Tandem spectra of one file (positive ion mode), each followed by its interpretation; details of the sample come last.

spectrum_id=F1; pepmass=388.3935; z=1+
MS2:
58.0660	37 = C3H8N+
59.0611	7
60.0816	8 = C3H10N+
74.0973	6 = C4H12N+
88.1125	16 = C5H14N+
89.0602	12
91.0546	91 = C7H7+
96.9919	4
102.1278	7 = C6H16N+
119.0856	31 = C9H11+
133.0860	6
159.9995	4
294.0195	3
296.3317	21 = C20H42N+ loss of C7H8
326.1337	4
376.1447	3
388.3925	100 = C27H50N+ precursor
$$$$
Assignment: [M]+ of C27H50N; probably N-Benzyldimethylstearyl ammonium, CCCCCCCCCCCCCCCCCC[N+](C)(C)Cc1ccccc1 or a near isomer. Class: Benzene and substituted derivatives. Confidence 0.80. The spectrum may be mixed. RT 4.1 min. CE 40.
Possible structures for C27H50N [M]+ (probability): N-Benzyldimethylstearyl ammonium, CCCCCCCCCCCCCCCCCC[N+](C)(C)Cc1ccccc1 0.80; hexadecyl-dimethyl-(1-phenylpropan-2-yl)azanium, CCCCCCCCCCCCCCCC[N+](C)(C)C(C)Cc1ccccc1 0.12; none of these 0.08

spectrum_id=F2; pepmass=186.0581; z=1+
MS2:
59.9413	4
72.0815	4 = C4H10N+
75.9361	4
84.9601	3
93.0576	12 = C6H7N+•
93.9462	2
98.0968	2 = C6H12N+ loss of C2O2S
100.1126	1
106.0654	32 = C7H8N+ loss of CH4O2S
115.9542	11
116.9618	2
117.9698	2
132.9568	2
133.9647	6
144.9564	3
162.9671	2
168.0472	9
186.0577	100 = C8H12NO2S+ precursor
$$$$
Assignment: Best ion formula, uncertain: C8H12NO2S+. The call may need more than this one scan. Confidence 0.68. RT 4.1 min. CE 40.

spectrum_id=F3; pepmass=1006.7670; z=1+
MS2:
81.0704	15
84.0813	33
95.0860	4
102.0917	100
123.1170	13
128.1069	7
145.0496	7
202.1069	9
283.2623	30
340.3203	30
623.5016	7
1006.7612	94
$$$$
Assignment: By mass alone: 123.1170 C9H15+, 84.0813 C5H10N+, 81.0704 C6H9+. Possible markers: 84.0813 (lysine or pipecolate immonium). No confident formula. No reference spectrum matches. RT 4.1 min. CE 40.

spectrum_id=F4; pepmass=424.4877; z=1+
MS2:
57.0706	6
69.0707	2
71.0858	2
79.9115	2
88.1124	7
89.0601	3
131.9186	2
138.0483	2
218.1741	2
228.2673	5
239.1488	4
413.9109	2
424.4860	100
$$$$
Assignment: By mass alone: 89.0601 C4H9O2+, 88.1124 C5H14N+, 71.0858 C5H11+, 69.0707 C5H9+, 57.0706 C4H9+. Possible markers: 89.0601 (polyethylene glycol unit). No confident formula. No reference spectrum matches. RT 4.2 min. CE 40.

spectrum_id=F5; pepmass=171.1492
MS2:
55.0551	5 = C4H7+
72.0451	7 = C3H6NO+ loss of C6H13N
72.0815	8 = C4H10N+ loss of C5H9NO
89.0714	6 = C3H9N2O+ loss of C6H10
100.1124	100 = C6H14N+ loss of C3H5NO
128.1433	4 = C8H18N+ loss of HNCO
171.1491	9 = C9H19N2O+ precursor
$$$$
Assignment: Likely formula C9H18N2O ([M+H]+, ion C9H19N2O+). Confidence 0.87. The spectrum may be mixed. RT 4.3 min. CE 40.
Possible structures for C9H18N2O [M+H]+ (probability): 2-amino-N-cyclohexylpropanamide, CC(N)C(=O)NC1CCCCC1 0.21; none of these 0.79

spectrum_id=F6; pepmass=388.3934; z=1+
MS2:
58.0660	33 = C3H8N+
59.0610	4
60.0815	6 = C3H10N+
63.9644	3
65.0392	3
88.1125	17 = C5H14N+
89.0601	10
91.0547	81 = C7H7+
102.1279	6 = C6H16N+
103.9443	3
119.0857	33 = C9H11+
133.0853	7
177.1124	3
296.3311	23 = C20H42N+ loss of C7H8
304.2407	3
346.9758	3
388.3929	100 = C27H50N+ precursor
$$$$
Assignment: [M]+ of C27H50N; probably N-Benzyldimethylstearyl ammonium, CCCCCCCCCCCCCCCCCC[N+](C)(C)Cc1ccccc1 or a near isomer. Class: Benzene and substituted derivatives. Confidence 0.80. The spectrum may be mixed. RT 4.3 min. CE 40.
Possible structures for C27H50N [M]+ (probability): N-Benzyldimethylstearyl ammonium, CCCCCCCCCCCCCCCCCC[N+](C)(C)Cc1ccccc1 0.80; hexadecyl-dimethyl-(1-phenylpropan-2-yl)azanium, CCCCCCCCCCCCCCCC[N+](C)(C)C(C)Cc1ccccc1 0.12; none of these 0.08

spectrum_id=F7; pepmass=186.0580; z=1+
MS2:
59.9414	4
70.0658	2 = C4H8N+
72.0813	3 = C4H10N+
75.9359	2
84.9601	3
93.0577	14 = C6H7N+•
93.9466	1
98.0966	2 = C6H12N+ loss of C2O2S
100.1123	2
106.0654	31 = C7H8N+ loss of CH4O2S
115.9544	10
116.9615	1
117.9697	2
133.9646	6
144.9566	3
162.9675	2
168.0473	8 = C8H10NOS+ loss of H2O
186.0578	100 = C8H12NO2S+ precursor
$$$$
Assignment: Best ion formula, uncertain: C8H12NO2S+. The call may need more than this one scan. Confidence 0.68. RT 4.6 min. CE 40.

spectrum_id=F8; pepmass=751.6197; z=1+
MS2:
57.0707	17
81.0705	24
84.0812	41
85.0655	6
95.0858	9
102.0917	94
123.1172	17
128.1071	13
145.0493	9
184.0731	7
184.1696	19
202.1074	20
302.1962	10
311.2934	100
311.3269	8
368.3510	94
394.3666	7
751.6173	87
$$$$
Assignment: By mass alone: 123.1172 C9H15+, 95.0858 C7H11+, 85.0655 C5H9O+, 84.0812 C5H10N+, 81.0705 C6H9+, 57.0707 C4H9+. Possible markers: 84.0812 (lysine or pipecolate immonium). No confident formula. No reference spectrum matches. RT 4.7 min. CE 40.

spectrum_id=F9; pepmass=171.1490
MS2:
55.0551	6 = C4H7+
72.0451	7 = C3H6NO+ loss of C6H13N
72.0815	8 = C4H10N+ loss of C5H9NO
89.0714	7 = C3H9N2O+ loss of C6H10
100.1124	100 = C6H14N+ loss of C3H5NO
128.1434	4
171.1491	9 = C9H19N2O+ precursor
$$$$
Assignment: Likely formula C9H18N2O ([M+H]+, ion C9H19N2O+). Confidence 0.87. The spectrum may be mixed. RT 4.8 min. CE 40.
Possible structures for C9H18N2O [M+H]+ (probability): 2-amino-N-cyclohexylpropanamide, CC(N)C(=O)NC1CCCCC1 0.21; none of these 0.79

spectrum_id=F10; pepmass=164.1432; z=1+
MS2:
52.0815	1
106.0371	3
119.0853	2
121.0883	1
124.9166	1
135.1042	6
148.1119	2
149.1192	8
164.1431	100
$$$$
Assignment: Best ion formula, uncertain: C11H18N+. This ion alone may not settle the call. RT 4.8 min. CE 40.

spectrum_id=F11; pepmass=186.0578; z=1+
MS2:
59.9411	3
68.8870	2
68.8903	2
72.0813	3 = C4H10N+
75.9359	3
84.9602	3
93.0577	12 = C6H7N+•
98.0969	3 = C6H12N+ loss of C2O2S
100.1122	2
106.0654	30 = C7H8N+ loss of CH4O2S
115.1236	2
115.9541	8
132.9570	2
133.9642	5
144.9565	2
162.9670	2
168.0470	8
186.0578	100 = C8H12NO2S+ precursor
$$$$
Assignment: Best ion formula, uncertain: C8H12NO2S+. The call may need more than this one scan. Confidence 0.69. RT 4.9 min. CE 40.

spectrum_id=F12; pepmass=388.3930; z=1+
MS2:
58.0660	33 = C3H8N+
59.0612	5
61.0783	4
65.0393	3 = C5H5+
88.1125	13 = C5H14N+
89.0602	15
91.0547	76 = C7H7+
102.1283	8 = C6H16N+
119.0858	32 = C9H11+
133.0864	6
161.8878	3
213.1067	3
296.3304	23 = C20H42N+ loss of C7H8
341.2603	3
371.2240	7
388.3931	100 = C27H50N+ precursor
$$$$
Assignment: [M]+ of C27H50N; probably N-Benzyldimethylstearyl ammonium, CCCCCCCCCCCCCCCCCC[N+](C)(C)Cc1ccccc1 or a near isomer. Class: Benzene and substituted derivatives. Confidence 0.80. The spectrum may be mixed. RT 4.9 min. CE 40.
Possible structures for C27H50N [M]+ (probability): N-Benzyldimethylstearyl ammonium, CCCCCCCCCCCCCCCCCC[N+](C)(C)Cc1ccccc1 0.80; hexadecyl-dimethyl-(1-phenylpropan-2-yl)azanium, CCCCCCCCCCCCCCCC[N+](C)(C)C(C)Cc1ccccc1 0.12; none of these 0.08

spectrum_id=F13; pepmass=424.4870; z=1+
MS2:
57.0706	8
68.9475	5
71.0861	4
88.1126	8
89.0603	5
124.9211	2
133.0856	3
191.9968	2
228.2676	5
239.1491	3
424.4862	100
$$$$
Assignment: Composition C29H62N+; not identified further. A better scan would help confirm this. RT 5.0 min. CE 40.

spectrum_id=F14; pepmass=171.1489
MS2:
55.0551	5 = C4H7+
72.0451	7 = C3H6NO+ loss of C6H13N
72.0815	8 = C4H10N+ loss of C5H9NO
89.0714	6 = C3H9N2O+ loss of C6H10
100.1124	100 = C6H14N+ loss of C3H5NO
128.1434	4 = C8H18N+ loss of HNCO
171.1491	9 = C9H19N2O+ precursor
$$$$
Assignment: Likely formula C9H18N2O ([M+H]+, ion C9H19N2O+). Confidence 0.87. The spectrum may be mixed. RT 5.1 min. CE 40.
Possible structures for C9H18N2O [M+H]+ (probability): 2-amino-N-cyclohexylpropanamide, CC(N)C(=O)NC1CCCCC1 0.21; none of these 0.79

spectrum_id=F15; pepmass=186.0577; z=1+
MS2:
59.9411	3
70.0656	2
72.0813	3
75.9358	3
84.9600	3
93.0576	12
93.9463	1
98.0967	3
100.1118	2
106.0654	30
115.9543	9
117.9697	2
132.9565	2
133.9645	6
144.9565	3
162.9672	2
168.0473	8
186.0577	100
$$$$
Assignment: Mass differences fit H2O to 168.0473. By mass alone: 106.0654 C7H8N+, 98.0967 C6H12N+, 72.0813 C4H10N+, 70.0656 C4H8N+. No confident formula. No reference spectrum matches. RT 5.1 min. CE 40.

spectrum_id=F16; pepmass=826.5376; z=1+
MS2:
67.0549	11 = C5H7+
71.0735	19
79.0545	16 = C6H7+
81.0705	12 = C6H9+
86.0970	88 = C5H12N+
91.0548	16 = C7H7+
93.0703	14 = C7H9+
115.0974	8
124.9998	16
146.9814	45 = C2H5NaO4P+
184.0731	100
472.9802	9
486.3426	9
619.9634	8
643.4673	81
644.4248	8 = C32H64NNaO8P+
767.4595	47
826.5283	26
$$$$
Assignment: Best ion formula, uncertain: C46H78NNaO8P+. Class: Glycerophospholipids. Confidence 0.84. RT 5.2 min. CE 40.

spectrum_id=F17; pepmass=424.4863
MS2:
57.0706	7 = C4H9+
85.1015	3 = C6H13+
89.0601	5
228.2680	5 = C15H34N+
239.1480	8
424.4862	100 = C29H62N+ precursor
$$$$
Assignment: Composition C29H62N+; not identified further. Class: Organonitrogen compounds. A better scan would help confirm this. Confidence 0.97. RT 5.3 min. CE 40.
Possible structures (probability): N-methyl-N-tetradecyltetradecan-1-amine, CCCCCCCCCCCCCCN(C)CCCCCCCCCCCCCC as [M+H]+ 0.09; butyl-didodecyl-methylazanium, CCCCCCCCCCCC[N+](C)(CCCC)CCCCCCCCCCCC as [M]+ 0.06; CCCCCCCCCCCCCC[N+](C)(CCCC)CCCCCCCCCC as [M]+ (in silico) 0.04; dimethyl-tetradecyl-tridecylazanium, CCCCCCCCCCCCCC[N+](C)(C)CCCCCCCCCCCCC as [M]+ 0.04; none of these 0.77

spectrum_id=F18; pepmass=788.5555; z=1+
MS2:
60.0816	6 = C3H10N+
71.0737	4
86.0969	28 = C5H12N+
98.9845	4
124.9999	21
184.0730	100
$$$$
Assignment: Best ion formula, uncertain: C44H80NNaO7P+. Class: Glycerophospholipids. Confidence 0.89. RT 5.3 min. CE 40.

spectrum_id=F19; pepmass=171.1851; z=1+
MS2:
55.0552	5 = C4H7+
72.0451	10
72.0815	7 = C4H10N+ loss of C6H13N
89.0714	9
100.1124	100 = C6H14N+ loss of C4H9N
128.1434	4
$$$$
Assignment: Likely formula C10H22N2 ([M+H]+, ion C10H23N2+). Confidence 0.89. The spectrum may be mixed. RT 5.3 min. CE 40.

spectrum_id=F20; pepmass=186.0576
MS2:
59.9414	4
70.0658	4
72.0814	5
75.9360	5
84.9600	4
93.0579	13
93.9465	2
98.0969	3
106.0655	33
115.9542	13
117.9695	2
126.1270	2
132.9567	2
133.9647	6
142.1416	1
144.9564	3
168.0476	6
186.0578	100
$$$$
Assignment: Mass differences fit H2O to 168.0476. By mass alone: 106.0655 C7H8N+, 98.0969 C6H12N+, 72.0814 C4H10N+, 70.0658 C4H8N+. No confident formula. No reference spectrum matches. RT 5.4 min. CE 40.

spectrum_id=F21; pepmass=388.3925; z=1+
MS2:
58.0660	35 = C3H8N+
73.9774	3
88.1124	7 = C5H14N+
89.0601	13
91.0547	78 = C7H7+
104.9674	3
106.0656	5 = C7H8N+
117.0701	4 = C9H9+
119.0856	30 = C9H11+
133.0858	8
146.0797	4
166.1740	3
292.7663	3
296.3304	24 = C20H42N+ loss of C7H8
313.8965	3
321.3755	3
388.3927	100 = C27H50N+ precursor
$$$$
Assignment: [M]+ of C27H50N; probably N-Benzyldimethylstearyl ammonium, CCCCCCCCCCCCCCCCCC[N+](C)(C)Cc1ccccc1 or a near isomer. Class: Benzene and substituted derivatives. Confidence 0.79. RT 5.4 min. CE 40.
Possible structures for C27H50N [M]+ (probability): N-Benzyldimethylstearyl ammonium, CCCCCCCCCCCCCCCCCC[N+](C)(C)Cc1ccccc1 0.79; hexadecyl-dimethyl-(1-phenylpropan-2-yl)azanium, CCCCCCCCCCCCCCCC[N+](C)(C)C(C)Cc1ccccc1 0.12; none of these 0.09

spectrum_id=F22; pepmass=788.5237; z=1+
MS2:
55.0552	5 = C4H7+
60.0817	6 = C3H10N+
67.0550	24 = C5H7+
79.0549	14 = C6H7+
81.0705	18 = C6H9+
86.0970	31 = C5H12N+
91.0547	19 = C7H7+
93.0704	11 = C7H9+
95.0860	12 = C7H11+
98.9847	5 = H4O4P+
105.0702	8 = C8H9+
107.0858	4 = C8H11+
117.0703	5 = C9H9+
119.0857	5 = C9H11+
124.9999	20 = C2H6O4P+
131.0855	6 = C10H11+
184.0731	100 = C5H15NO4P+
647.5025	46
$$$$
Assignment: Composition C45H75NO8P+; not identified further. Class: Glycerophospholipids. A better scan would help confirm this. Confidence 0.97. RT 5.5 min. CE 40.

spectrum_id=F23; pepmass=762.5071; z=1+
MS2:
55.0551	13 = C4H7+
67.0550	33 = C5H7+
69.0706	16 = C5H9+
79.0548	23 = C6H7+
81.0704	25 = C6H9+
83.0861	9 = C6H11+
86.0970	26 = C5H12N+
91.0546	30 = C7H7+
93.0703	21 = C7H9+
95.0860	16 = C7H11+
105.0701	14 = C8H9+
107.0856	8 = C8H11+
117.0698	9 = C9H9+
121.1013	8 = C9H13+
124.9997	20 = C2H6O4P+
131.0857	9 = C10H11+
184.0730	83 = C5H15NO4P+
621.4868	100
$$$$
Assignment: Composition C43H73NO8P+; not identified further. Class: Glycerophospholipids. Confidence 1.00. RT 5.6 min. CE 40.

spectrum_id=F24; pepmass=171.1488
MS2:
55.0551	5 = C4H7+
72.0450	8 = C3H6NO+ loss of C6H13N
72.0815	8 = C4H10N+ loss of C5H9NO
89.0714	6 = C3H9N2O+ loss of C6H10
100.1124	100 = C6H14N+ loss of C3H5NO
128.1433	4 = C8H18N+ loss of HNCO
171.1490	10 = C9H19N2O+ precursor
$$$$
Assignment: Likely formula C9H18N2O ([M+H]+, ion C9H19N2O+). Confidence 0.87. The spectrum may be mixed. RT 5.6 min. CE 40.
Possible structures for C9H18N2O [M+H]+ (probability): 2-amino-N-cyclohexylpropanamide, CC(N)C(=O)NC1CCCCC1 0.21; none of these 0.79

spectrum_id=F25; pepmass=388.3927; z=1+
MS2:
58.0660	29 = C3H8N+
60.0815	5 = C3H10N+
71.0862	4 = C5H11+
88.1126	13 = C5H14N+
89.0604	8
91.0547	78 = C7H7+
119.0859	30 = C9H11+
133.0859	10
292.9286	3
296.3304	16 = C20H42N+ loss of C7H8
305.7362	3
388.3928	100 = C27H50N+ precursor
$$$$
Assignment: [M]+ of C27H50N; probably N-Benzyldimethylstearyl ammonium, CCCCCCCCCCCCCCCCCC[N+](C)(C)Cc1ccccc1 or a near isomer. Confidence 0.80. RT 5.7 min. CE 40.
Possible structures for C27H50N [M]+ (probability): N-Benzyldimethylstearyl ammonium, CCCCCCCCCCCCCCCCCC[N+](C)(C)Cc1ccccc1 0.80; hexadecyl-dimethyl-(1-phenylpropan-2-yl)azanium, CCCCCCCCCCCCCCCC[N+](C)(C)C(C)Cc1ccccc1 0.12; none of these 0.08

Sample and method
Organism: Mus musculus
Acquired on: Thermo Q Exactive Plus Orbitrap
Sample metadata: material: heart; genotype: Fgf21 floxed control (wild type); method: positive ion mode, reversed phase C18; treatment: transverse aortic constriction; time: 3 days post-surgery; chromatography: Reversed phase; ACQUITY UPLC CSH C18 (100 x 2.1mm,1.7um)
Study: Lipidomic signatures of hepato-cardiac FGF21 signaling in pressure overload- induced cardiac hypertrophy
